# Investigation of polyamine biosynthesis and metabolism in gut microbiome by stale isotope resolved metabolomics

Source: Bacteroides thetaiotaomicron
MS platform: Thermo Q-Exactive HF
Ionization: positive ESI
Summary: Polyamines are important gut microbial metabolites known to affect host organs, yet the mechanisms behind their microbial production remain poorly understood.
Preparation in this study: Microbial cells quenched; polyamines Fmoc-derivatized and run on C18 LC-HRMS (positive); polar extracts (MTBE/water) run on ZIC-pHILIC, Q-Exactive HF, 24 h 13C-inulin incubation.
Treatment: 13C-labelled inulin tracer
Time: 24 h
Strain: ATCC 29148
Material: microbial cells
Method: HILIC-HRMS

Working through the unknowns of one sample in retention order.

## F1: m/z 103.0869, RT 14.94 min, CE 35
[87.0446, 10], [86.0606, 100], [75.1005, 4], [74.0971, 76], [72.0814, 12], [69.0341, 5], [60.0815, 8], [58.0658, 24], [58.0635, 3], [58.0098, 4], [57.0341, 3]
[M+H]+ of C4H10N2O; best candidate, uncertain: Gabamide, NCCCC(N)=O.
Fragment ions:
  58.0658 = C3H8N+
  60.0815 = C3H10N+
  86.0606 = C4H8NO+
Possible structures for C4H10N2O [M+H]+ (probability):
  Gabamide, NCCCC(N)=O 65%
  other 35%

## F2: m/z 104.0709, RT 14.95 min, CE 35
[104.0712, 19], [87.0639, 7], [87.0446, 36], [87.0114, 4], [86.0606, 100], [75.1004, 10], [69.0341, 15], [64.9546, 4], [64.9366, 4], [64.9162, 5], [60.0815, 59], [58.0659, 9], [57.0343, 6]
Likely 3-aminoisobutanoic acid, CC(CN)C(=O)O or a close isomer (C4H9NO2, [M+H]+). Class: Carboxylic acids and derivatives.
Fragment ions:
  57.0343 = C3H5O+
  58.0659 = C3H8N+
  60.0815 = C3H10N+
  69.0341 = C4H5O+
  86.0606 = C4H8NO+
  87.0446 = C4H7O2+
  104.0712 = C4H10NO2+ (precursor)
Possible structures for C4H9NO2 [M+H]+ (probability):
  3-aminoisobutanoic acid, CC(CN)C(=O)O 43%
  other 57%

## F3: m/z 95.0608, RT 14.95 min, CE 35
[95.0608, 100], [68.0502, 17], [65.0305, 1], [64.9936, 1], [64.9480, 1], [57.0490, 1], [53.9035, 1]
Precursor loses HCN to 68.0502. Fragments with one fitting formula: 68.0502 C4H6N+.

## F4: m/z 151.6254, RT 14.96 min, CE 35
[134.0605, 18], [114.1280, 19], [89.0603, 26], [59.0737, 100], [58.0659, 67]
Unassigned.

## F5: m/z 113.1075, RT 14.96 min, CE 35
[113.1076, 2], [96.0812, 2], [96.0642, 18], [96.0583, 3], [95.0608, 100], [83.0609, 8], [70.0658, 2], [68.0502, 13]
C6H13N2+; most likely C6H12N2 as [M+H]+. No structure assigned. Much of the strong signal is not assigned to this ion. The spectrum may be mixed.

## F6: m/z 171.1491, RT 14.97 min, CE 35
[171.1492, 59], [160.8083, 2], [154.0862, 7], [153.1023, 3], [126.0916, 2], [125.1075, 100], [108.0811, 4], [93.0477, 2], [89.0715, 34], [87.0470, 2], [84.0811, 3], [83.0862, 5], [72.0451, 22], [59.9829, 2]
C9H19N2O+; most likely C9H18N2O as [M+H]+. No structure assigned. The spectrum may be mixed.
Fragment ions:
  72.0451 = C3H6NO+
  83.0862 = C6H11+
  89.0715 = C3H9N2O+
  108.0811 = C7H10N+
  125.1075 = C7H13N2+
  171.1492 = C9H19N2O+ (precursor)

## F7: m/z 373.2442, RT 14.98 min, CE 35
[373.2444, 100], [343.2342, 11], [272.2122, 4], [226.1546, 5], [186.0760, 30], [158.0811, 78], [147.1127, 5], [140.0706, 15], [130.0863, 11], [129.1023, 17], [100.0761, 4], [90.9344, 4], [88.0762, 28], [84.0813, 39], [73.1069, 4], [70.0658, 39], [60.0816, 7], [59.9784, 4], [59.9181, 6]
Ion formula probably C17H33N4O5+.
Fragment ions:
  60.0816 = C3H10N+
  70.0658 = C4H8N+
  84.0813 = C5H10N+
  88.0762 = C4H10NO+
  100.0761 = C5H10NO+
  129.1023 = C6H13N2O+
  130.0863 = C6H12NO2+
  140.0706 = C7H10NO2+
  147.1127 = C6H15N2O2+
  158.0811 = C7H12NO3+
  186.0760 = C8H12NO4+
  226.1546 = C11H20N3O2+
  343.2342 = C16H31N4O4+
  373.2444 = C17H33N4O5+ (precursor)

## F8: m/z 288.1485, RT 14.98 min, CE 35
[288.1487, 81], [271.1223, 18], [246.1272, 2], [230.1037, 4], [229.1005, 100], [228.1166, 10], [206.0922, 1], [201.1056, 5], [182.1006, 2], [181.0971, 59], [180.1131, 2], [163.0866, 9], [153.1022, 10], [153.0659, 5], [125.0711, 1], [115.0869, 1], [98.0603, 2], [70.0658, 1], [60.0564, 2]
C11H22N5O2S+; most likely C11H21N5O2S as [M+H]+. No structure assigned.
Fragment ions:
  153.0659 = C7H9N2O2+
  153.1022 = C8H13N2O+
  163.0866 = C9H11N2O+
  181.0971 = C9H13N2O2+
  201.1056 = C9H17N2OS+
  228.1166 = C10H18N3OS+
  229.1005 = C10H17N2O2S+
  271.1223 = C11H19N4O2S+
  288.1487 = C11H22N5O2S+ (precursor)
Possible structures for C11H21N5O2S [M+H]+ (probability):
  CSCCC1NC(=O)C(CCCNC(=N)N)NC1=O (in silico) 20%
  other 80%

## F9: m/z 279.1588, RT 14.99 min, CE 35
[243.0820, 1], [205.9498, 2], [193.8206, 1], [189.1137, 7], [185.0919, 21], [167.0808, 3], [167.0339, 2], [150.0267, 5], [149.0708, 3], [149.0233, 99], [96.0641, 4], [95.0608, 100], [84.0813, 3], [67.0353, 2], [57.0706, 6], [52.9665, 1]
Composition C16H23O4+; not identified further. The spectrum may be mixed.

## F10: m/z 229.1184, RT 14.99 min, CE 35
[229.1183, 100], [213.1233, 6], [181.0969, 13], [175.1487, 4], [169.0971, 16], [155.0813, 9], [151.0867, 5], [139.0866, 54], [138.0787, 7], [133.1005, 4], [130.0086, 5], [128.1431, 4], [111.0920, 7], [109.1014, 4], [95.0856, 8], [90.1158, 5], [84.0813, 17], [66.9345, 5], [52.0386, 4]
Composition C10H17N2O4+; not identified further. This scan alone may not settle the call.
Fragment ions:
  84.0813 = C5H10N+
  95.0856 = C7H11+
  109.1014 = C8H13+
  111.0920 = C6H11N2+
  138.0787 = C7H10N2O+•
  139.0866 = C7H11N2O+
  151.0867 = C8H11N2O+
  155.0813 = C7H11N2O2+
  169.0971 = C8H13N2O2+
  181.0969 = C9H13N2O2+
  229.1183 = C10H17N2O4+ (precursor)

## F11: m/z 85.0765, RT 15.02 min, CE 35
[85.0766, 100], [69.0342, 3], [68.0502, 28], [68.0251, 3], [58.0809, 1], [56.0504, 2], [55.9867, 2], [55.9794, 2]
C4H9N2+; most likely C4H8N2 as [M+H]+. No structure assigned.
Fragment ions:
  56.0504 = C3H6N+
  68.0502 = C4H6N+
  85.0766 = C4H9N2+ (precursor)

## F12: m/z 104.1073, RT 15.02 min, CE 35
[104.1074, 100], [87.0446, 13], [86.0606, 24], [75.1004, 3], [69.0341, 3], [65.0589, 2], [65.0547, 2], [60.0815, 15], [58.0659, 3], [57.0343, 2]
Composition C5H14NO+; not identified further. This scan alone may not settle the call. The spectrum may be mixed.

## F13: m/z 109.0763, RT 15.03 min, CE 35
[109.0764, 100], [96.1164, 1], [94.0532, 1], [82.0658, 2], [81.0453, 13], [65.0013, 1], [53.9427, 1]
C6H9N2+; most likely C6H8N2 as [M+H]+. No structure assigned.
Fragment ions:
  81.0453 = C4H5N2+
  82.0658 = C5H8N+
  109.0764 = C6H9N2+ (precursor)
Possible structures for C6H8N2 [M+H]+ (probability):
  2-Ethylpyrazine, CCc1cnccn1 15%
  5-[(E)-prop-1-enyl]-1H-imidazole, CC=Cc1cnc[nH]1 4%
  other 81%

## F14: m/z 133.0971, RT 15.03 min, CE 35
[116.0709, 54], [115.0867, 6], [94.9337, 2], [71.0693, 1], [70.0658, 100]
Likely Ornithine, NCCCC(N)C(=O)O (C5H12N2O2, [M+H]+). Class: Carboxylic acids and derivatives.
Fragment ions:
  70.0658 = C4H8N+
  115.0867 = C5H11N2O+
  116.0709 = C5H10NO2+
Possible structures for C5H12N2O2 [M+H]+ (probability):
  Ornithine, NCCCC(N)C(=O)O 83%
  other 17%

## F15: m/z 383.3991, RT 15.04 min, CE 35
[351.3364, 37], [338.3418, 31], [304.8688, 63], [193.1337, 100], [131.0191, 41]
Ion formula probably C24H51N2O+. Much of the strong signal is not assigned to this ion.

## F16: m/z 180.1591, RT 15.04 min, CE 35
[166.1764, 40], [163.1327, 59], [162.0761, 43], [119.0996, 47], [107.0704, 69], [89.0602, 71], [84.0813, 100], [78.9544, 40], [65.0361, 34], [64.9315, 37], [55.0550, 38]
Ion formula probably C8H22NO3+.
Fragment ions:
  55.0550 = C4H7+
  84.0813 = C5H10N+
  89.0602 = C4H9O2+
  107.0704 = C4H11O3+
  163.1327 = C8H19O3+
